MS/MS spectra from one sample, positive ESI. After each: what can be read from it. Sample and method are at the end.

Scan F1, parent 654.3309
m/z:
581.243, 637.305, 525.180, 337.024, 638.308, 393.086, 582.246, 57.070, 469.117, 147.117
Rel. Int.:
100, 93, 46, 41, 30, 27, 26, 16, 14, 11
Tentatively CC(C)(C)c1ccc(OP2(=O)OCC3(CO2)COP(=O)(Oc2ccc(C(C)(C)C)cc2C(C)(C)C)OC3)c(C(C)(C)C)c1 (C33H50O8P2, [M+NH4]+). Class: Organic phosphoric acids and derivatives. RT 8.5 min.
Possible structures for C33H50O8P2 [M+NH4]+ (probability): 0.64 CC(C)(C)c1ccc(OP2(=O)OCC3(CO2)COP(=O)(Oc2ccc(C(C)(C)C)cc2C(C)(C)C)OC3)c(C(C)(C)C)c1; 0.36 none of these
Annotated peaks: 57.070 C4H9+; 147.117 C11H15+; 337.024 C11H15O8P2+; 393.086 C15H23O8P2+; 469.117 C21H27O8P2+; 525.180 C25H35O8P2+; 581.243 C29H43O8P2+ (loss of C4H11N); 637.305 C33H51O8P2+ (loss of NH3)

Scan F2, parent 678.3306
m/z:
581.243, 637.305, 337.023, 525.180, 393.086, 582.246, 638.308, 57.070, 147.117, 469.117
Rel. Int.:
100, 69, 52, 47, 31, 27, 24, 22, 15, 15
Low-mass fragments fit 147.117 C11H15+, 57.070 C4H9+. No confident formula. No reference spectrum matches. RT 8.5 min.

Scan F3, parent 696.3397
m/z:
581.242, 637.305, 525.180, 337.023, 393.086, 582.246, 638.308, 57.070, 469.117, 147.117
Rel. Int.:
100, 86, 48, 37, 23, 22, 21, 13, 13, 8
Low-mass fragments fit 147.117 C11H15+, 57.070 C4H9+. No confident formula. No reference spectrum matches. RT 8.5 min.

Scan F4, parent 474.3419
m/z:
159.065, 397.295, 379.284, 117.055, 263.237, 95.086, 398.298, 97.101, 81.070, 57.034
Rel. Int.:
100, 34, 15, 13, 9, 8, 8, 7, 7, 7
Tentative composition C25H48NO7+. RT 8.6 min.
Annotated peaks: 57.034 C3H5O+; 81.070 C6H9+; 95.086 C7H11+; 97.101 C7H13+; 117.055 C5H9O3+; 159.065 C7H11O4+; 263.237 C18H31O+; 379.284 C23H39O4+ (loss of C2H9NO3); 397.295 C23H41O5+ (loss of C2H7NO2)

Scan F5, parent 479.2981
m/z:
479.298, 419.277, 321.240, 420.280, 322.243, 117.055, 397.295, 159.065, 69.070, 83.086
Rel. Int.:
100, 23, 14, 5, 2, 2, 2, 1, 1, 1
Tentative composition C25H44NaO7+. RT 8.6 min.
Annotated peaks: 69.070 C5H9+; 83.086 C6H11+; 117.055 C5H9O3+; 159.065 C7H11O4+; 321.240 C18H34NaO3+; 397.295 C23H41O5+ (loss of C2H3NaO2); 419.277 C23H40NaO5+ (loss of C2H4O2); 479.298 C25H44NaO7+ (precursor)

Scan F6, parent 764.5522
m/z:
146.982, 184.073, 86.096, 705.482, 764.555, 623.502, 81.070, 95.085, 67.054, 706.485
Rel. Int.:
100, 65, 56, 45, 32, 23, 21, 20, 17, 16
A weak lead: PC O-34:3, C42H80NO7P, [M+Na]+. RT 8.6 min.
Annotated peaks: 67.054 C5H7+; 81.070 C6H9+; 86.096 C5H12N+; 95.085 C7H11+; 146.982 C2H5NaO4P+; 705.482 C39H71NaO7P+ (loss of C3H9N); 764.555 C42H80NNaO7P+ (precursor)

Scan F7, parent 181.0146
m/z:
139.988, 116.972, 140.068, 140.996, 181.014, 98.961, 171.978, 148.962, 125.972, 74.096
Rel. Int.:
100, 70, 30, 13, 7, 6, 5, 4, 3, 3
Likely inorganic or metal-containing ion. RT 8.6 min.

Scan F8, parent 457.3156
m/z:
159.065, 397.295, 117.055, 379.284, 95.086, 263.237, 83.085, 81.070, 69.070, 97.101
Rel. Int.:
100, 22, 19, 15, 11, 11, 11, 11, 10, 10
Tentative composition C25H45O7+. RT 8.6 min.
Annotated peaks: 69.070 C5H9+; 81.070 C6H9+; 83.085 C6H11+; 95.086 C7H11+; 97.101 C7H13+; 117.055 C5H9O3+; 159.065 C7H11O4+; 263.237 C18H31O+; 379.284 C23H39O4+ (loss of C2H6O3); 397.295 C23H41O5+ (loss of C2H4O2)

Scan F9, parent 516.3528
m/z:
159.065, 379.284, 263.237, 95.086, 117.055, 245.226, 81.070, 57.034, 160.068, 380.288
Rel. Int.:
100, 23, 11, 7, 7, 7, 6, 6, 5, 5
Tentatively 2,3-diacetyloxypropyl 12-acetyloxyoctadec-9-enoate, CCCCCCC(CC=CCCCCCCCC(=O)OCC(COC(C)=O)OC(C)=O)OC(C)=O or a related isomer (C27H46O8, [M+NH4]+). RT 8.6 min.
Possible structures for C27H46O8 [M+NH4]+ (probability): 0.56 2,3-diacetyloxypropyl 12-acetyloxyoctadec-9-enoate, CCCCCCC(CC=CCCCCCCCC(=O)OCC(COC(C)=O)OC(C)=O)OC(C)=O; 0.11 2,3-diacetyloxypropyl (E)-3-acetyloxyoctadec-9-enoate, CCCCCCCCC=CCCCCCC(CC(=O)OCC(COC(C)=O)OC(C)=O)OC(C)=O; 0.33 none of these
Annotated peaks: 57.034 C3H5O+; 81.070 C6H9+; 95.086 C7H11+; 117.055 C5H9O3+; 159.065 C7H11O4+; 245.226 C18H29+; 263.237 C18H31O+; 379.284 C23H39O4+

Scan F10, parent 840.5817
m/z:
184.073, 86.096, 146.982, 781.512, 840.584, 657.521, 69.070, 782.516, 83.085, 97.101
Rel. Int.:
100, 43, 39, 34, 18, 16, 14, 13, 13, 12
Low-mass fragments fit 97.101 C7H13+, 86.096 C5H12N+, 83.085 C6H11+, 69.070 C5H9+. No confident formula. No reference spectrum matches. RT 8.6 min.

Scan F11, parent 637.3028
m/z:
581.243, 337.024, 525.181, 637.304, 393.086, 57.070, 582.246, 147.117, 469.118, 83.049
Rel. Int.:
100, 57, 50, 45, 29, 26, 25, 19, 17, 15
Tentative composition C33H51O8P2+. RT 8.6 min.
Possible structures for C33H50O8P2 [M+H]+ (probability): 0.47 CC(C)(C)c1ccc(OP2(=O)OCC3(CO2)COP(=O)(Oc2ccc(C(C)(C)C)cc2C(C)(C)C)OC3)c(C(C)(C)C)c1; 0.53 none of these
Annotated peaks: 57.070 C4H9+; 83.049 C5H7O+; 147.117 C11H15+; 337.024 C11H15O8P2+; 393.086 C15H23O8P2+; 469.118 C21H27O8P2+; 525.181 C25H35O8P2+; 581.243 C29H43O8P2+ (loss of C4H8); 637.304 C33H51O8P2+ (precursor)

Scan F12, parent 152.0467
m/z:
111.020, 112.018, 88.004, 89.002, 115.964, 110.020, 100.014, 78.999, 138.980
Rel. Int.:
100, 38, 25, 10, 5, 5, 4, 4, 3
Tentative formulas, best first: C9H7NNa+ 0.08. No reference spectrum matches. RT 8.6 min.

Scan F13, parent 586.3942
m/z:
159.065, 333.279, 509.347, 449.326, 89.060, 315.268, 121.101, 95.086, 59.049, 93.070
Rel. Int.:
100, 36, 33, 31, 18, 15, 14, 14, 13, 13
Tentative formulas, best first: C31H56NO9+ 0.72. If C31H56NO9+: assigned ions: 509.347 C29H49O7+, 449.326 C27H45O5+, 333.279 C22H37O2+, 315.268 C22H35O+, 159.065 C7H11O4+, 121.101 C9H13+, 95.086 C7H11+, 93.070 C7H9+, 59.049 C3H7O+. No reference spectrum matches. RT 8.7 min.

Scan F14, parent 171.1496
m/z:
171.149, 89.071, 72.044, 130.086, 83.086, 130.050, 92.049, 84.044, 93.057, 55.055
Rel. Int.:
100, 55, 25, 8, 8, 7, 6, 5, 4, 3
Tentatively 3-Cyclohexyl-1,1-dimethylurea, CN(C)C(=O)NC1CCCCC1 or a related isomer (C9H18N2O, [M+H]+). RT 8.7 min.
Possible structures for C9H18N2O [M+H]+ (probability): 0.31 3-Cyclohexyl-1,1-dimethylurea, CN(C)C(=O)NC1CCCCC1; 0.69 none of these
Annotated peaks: 55.055 C4H7+; 72.044 C3H6NO+ (loss of C6H13N); 83.086 C6H11+ (loss of C3H8N2O); 84.044 C4H6NO+ (loss of C5H13N); 89.071 C3H9N2O+ (loss of C6H10); 92.049 C6H6N+ (loss of C3H13NO); 171.149 C9H19N2O+ (precursor)

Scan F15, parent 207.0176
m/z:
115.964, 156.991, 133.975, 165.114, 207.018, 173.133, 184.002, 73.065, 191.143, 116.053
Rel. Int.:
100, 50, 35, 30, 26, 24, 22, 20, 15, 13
No confident formula. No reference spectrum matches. RT 8.7 min.

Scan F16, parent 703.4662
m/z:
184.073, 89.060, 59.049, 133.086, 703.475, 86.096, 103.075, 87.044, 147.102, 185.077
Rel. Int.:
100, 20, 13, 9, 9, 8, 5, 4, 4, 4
Low-mass fragments fit 133.086 C6H13O3+, 103.075 C5H11O2+, 89.060 C4H9O2+, 86.096 C5H12N+, 59.049 C3H7O+. Tentative formulas, best first: C36H68N2O9P+ 0.14. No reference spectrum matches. RT 8.7 min.

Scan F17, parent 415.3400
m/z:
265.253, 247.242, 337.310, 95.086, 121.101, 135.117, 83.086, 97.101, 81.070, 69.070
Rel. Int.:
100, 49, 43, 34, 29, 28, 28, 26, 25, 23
Low-mass fragments fit 135.117 C10H15+, 121.101 C9H13+, 97.101 C7H13+, 95.086 C7H11+, 83.086 C6H11+, 81.070 C6H9+, 69.070 C5H9+. Tentative formulas, best first: C24H47O5+ 0.28. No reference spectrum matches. RT 8.7 min.

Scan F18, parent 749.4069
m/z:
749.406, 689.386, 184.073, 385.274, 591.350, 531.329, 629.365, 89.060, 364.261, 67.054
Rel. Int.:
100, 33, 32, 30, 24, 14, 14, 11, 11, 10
Precursor loses C2H4O2 to 689.386. Low-mass fragments fit 89.060 C4H9O2+, 67.054 C5H7+. No confident formula. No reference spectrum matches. RT 8.7 min.

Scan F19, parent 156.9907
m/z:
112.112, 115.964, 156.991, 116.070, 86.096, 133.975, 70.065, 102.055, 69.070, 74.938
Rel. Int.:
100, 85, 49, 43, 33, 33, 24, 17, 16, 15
No confident formula. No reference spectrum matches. RT 8.8 min.

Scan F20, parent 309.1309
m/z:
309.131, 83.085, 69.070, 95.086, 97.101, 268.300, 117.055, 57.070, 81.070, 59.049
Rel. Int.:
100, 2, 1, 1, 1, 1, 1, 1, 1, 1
Tentative composition C14H22NaO6+. This spectrum alone may not be enough to confirm it. RT 8.8 min.
Annotated peaks: 57.070 C4H9+; 59.049 C3H7O+; 69.070 C5H9+; 81.070 C6H9+; 83.085 C6H11+; 95.086 C7H11+; 97.101 C7H13+; 117.055 C5H9O3+; 309.131 C14H22NaO6+ (precursor)

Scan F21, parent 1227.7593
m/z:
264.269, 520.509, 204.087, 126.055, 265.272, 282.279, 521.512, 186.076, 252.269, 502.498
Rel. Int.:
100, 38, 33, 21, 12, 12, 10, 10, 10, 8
Tentatively CCCCCCCCCCCCCC=CC(O)C(COC1OC(CO)C(OC2OC(COC3OC(CO)C(O)C(O)C3NC(C)=O)C(O)C(OC3OC(CO)C(O)C(O)C3O)C2O)C(O)C1O)NC(=O)CCCCCCCCCCCCCCC or a related isomer (C60H110N2O23, [M+H]+). RT 8.8 min.
Possible structures for C60H110N2O23 [M+H]+ (probability): 0.22 Gb4Cer d18:1/16:0, CCCCCCCCCCCCCC=CC(O)C(COC1OC(CO)C(OC2OC(CO)C(OC3OC(CO)C(O)C(OC4OC(CO)C(O)C(O)C4NC(C)=O)C3O)C(O)C2O)C(O)C1O)NC(=O)CCCCCCCCCCCCCCC; 0.04 iGb4Cer d18:1/16:0, CCCCCCCCCCCCCC=CC(O)C(COC1OC(CO)C(OC2OC(CO)C(O)C(OC3OC(CO)C(O)C(OC4OC(CO)C(O)C(O)C4NC(C)=O)C3O)C2O)C(O)C1O)NC(=O)CCCCCCCCCCCCCCC; 0.04 CCCCCCCCCCCCCC=CC(O)C(COC1OC(CO)C(OC2OC(CO)C(OC3OC(CO)C(O)C(O)C3NC(C)=O)C(OC3OC(CO)C(O)C(O)C3O)C2O)C(O)C1O)NC(=O)CCCCCCCCCCCCCCC; 0.04 CCCCCCCCCCCCCC=CC(O)C(COC1OC(CO)C(OC2OC(COC3OC(CO)C(O)C(O)C3NC(C)=O)C(O)C(OC3OC(CO)C(O)C(O)C3O)C2O)C(O)C1O)NC(=O)CCCCCCCCCCCCCCC; 0.66 none of these
Annotated peaks: 126.055 C6H8NO2+; 186.076 C8H12NO4+; 204.087 C8H14NO5+; 252.269 C17H34N+; 264.269 C18H34N+; 282.279 C18H36NO+; 502.498 C34H64NO+

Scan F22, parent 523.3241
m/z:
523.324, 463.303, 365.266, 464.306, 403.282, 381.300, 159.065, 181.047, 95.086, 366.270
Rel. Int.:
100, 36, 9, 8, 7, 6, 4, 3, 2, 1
Likely formula C27H48O8 ([M+Na]+, ion C27H48NaO8+). RT 8.9 min.
Possible structures for C27H48O8 [M+Na]+ (probability): 0.30 2,3-diacetyloxypropyl 12-acetyloxyoctadecanoate, CCCCCCC(CCCCCCCCCCC(=O)OCC(COC(C)=O)OC(C)=O)OC(C)=O; 0.13 1,3-diacetyloxypropan-2-yl 12-acetyloxyoctadecanoate, CCCCCCC(CCCCCCCCCCC(=O)OC(COC(C)=O)COC(C)=O)OC(C)=O; 0.10 CCCCCCCC(CCCCCCCCCC(=O)OCC(COC(C)=O)OC(C)=O)OC(C)=O; 0.05 2,3-diacetyloxypropyl 10-acetyloxyoctadecanoate, CCCCCCCCC(CCCCCCCCC(=O)OCC(COC(C)=O)OC(C)=O)OC(C)=O; 0.04 2,3-diacetyloxypropyl 3-acetyloxyoctadecanoate, CCCCCCCCCCCCCCCC(CC(=O)OCC(COC(C)=O)OC(C)=O)OC(C)=O; 0.38 none of these
Annotated peaks: 95.086 C7H11+; 159.065 C7H11O4+; 181.047 C7H10NaO4+; 365.266 C20H38NaO4+; 381.300 C23H41O4+; 403.282 C23H40NaO4+; 463.303 C25H44NaO6+ (loss of C2H4O2); 523.324 C27H48NaO8+ (precursor)

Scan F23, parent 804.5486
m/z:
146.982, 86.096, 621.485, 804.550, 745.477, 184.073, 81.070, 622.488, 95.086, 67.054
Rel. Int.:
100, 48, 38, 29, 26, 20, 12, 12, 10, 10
A weak lead: PC 36:4, C44H80NO8P, [M+Na]+. RT 8.9 min.
Annotated peaks: 67.054 C5H7+; 81.070 C6H9+; 86.096 C5H12N+; 95.086 C7H11+; 146.982 C2H5NaO4P+; 745.477 C41H71NaO8P+ (loss of C3H9N); 804.550 C44H80NNaO8P+ (precursor)

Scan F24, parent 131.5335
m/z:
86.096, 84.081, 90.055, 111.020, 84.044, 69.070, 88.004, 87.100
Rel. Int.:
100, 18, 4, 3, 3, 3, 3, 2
No confident formula. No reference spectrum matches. RT 8.9 min.

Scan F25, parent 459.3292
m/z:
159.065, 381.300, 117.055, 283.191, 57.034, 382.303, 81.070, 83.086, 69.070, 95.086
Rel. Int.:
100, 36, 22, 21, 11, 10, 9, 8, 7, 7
Tentative composition C25H47O7+. RT 8.9 min.
Annotated peaks: 57.034 C3H5O+; 69.070 C5H9+; 81.070 C6H9+; 83.086 C6H11+; 95.086 C7H11+; 117.055 C5H9O3+; 159.065 C7H11O4+; 283.191 C16H27O4+; 381.300 C23H41O4+ (loss of C2H6O3)

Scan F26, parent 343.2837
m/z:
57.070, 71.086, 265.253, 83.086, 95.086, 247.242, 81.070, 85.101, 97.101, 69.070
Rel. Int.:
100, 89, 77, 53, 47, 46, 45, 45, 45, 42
Tentatively 9-acetyloxyoctadecanoic acid, CCCCCCCCCC(CCCCCCCC(=O)O)OC(C)=O or a related isomer (C20H38O4, [M+H]+). Class: Fatty Acyls. RT 8.9 min.
Possible structures for C20H38O4 [M+H]+ (probability): 0.05 9-acetyloxyoctadecanoic acid, CCCCCCCCCC(CCCCCCCC(=O)O)OC(C)=O; 0.05 12-acetyloxyoctadecanoic acid, CCCCCCC(CCCCCCCCCCC(=O)O)OC(C)=O; 0.05 8-acetyloxyoctadecanoic acid, CCCCCCCCCCC(CCCCCCC(=O)O)OC(C)=O; 0.03 10-acetyloxyoctadecanoic acid, CCCCCCCCC(CCCCCCCCC(=O)O)OC(C)=O; 0.82 none of these
Annotated peaks: 57.070 C4H9+; 69.070 C5H9+; 71.086 C5H11+; 81.070 C6H9+; 83.086 C6H11+; 85.101 C6H13+; 95.086 C7H11+; 97.101 C7H13+; 247.242 C18H31+ (loss of C2H8O4); 265.253 C18H33O+ (loss of C2H6O3)

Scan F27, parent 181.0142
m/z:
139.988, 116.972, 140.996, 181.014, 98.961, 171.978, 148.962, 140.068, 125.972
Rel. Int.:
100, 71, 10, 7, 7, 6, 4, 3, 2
Likely inorganic or metal-containing ion. RT 9.0 min.

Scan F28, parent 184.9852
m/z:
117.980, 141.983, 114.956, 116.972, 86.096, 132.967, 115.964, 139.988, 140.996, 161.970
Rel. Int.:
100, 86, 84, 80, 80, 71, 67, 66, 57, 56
Likely inorganic or metal-containing ion. RT 9.0 min.

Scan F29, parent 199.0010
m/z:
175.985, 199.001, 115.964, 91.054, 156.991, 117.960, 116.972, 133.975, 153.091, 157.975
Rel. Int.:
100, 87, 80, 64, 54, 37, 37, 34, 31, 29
Likely inorganic or metal-containing ion. This scan alone may not settle the call. RT 9.0 min.

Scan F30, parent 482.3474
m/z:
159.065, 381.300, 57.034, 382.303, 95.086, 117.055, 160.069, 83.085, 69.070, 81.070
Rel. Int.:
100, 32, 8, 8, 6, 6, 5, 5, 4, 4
Tentative composition C27H48NO6+. RT 9.0 min.
Annotated peaks: 57.034 C3H5O+; 83.085 C6H11+; 95.086 C7H11+; 117.055 C5H9O3+; 159.065 C7H11O4+; 381.300 C23H41O4+

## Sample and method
Organism or sample type: Baboon
Mass spectrometer: Q Exactive
Study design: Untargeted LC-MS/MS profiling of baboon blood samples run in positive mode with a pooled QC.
Preparation in this study: Polar C18 column, positive polarity, Q Exactive Plus, data-dependent MS2.
This injection: material: blood; method: Polar C18, positive polarity, Q Exactive Plus, ddMS2
Data set: UTEP Baboon Blood Polar-C18 Positive-Polarity QExactivePlus ddMS2
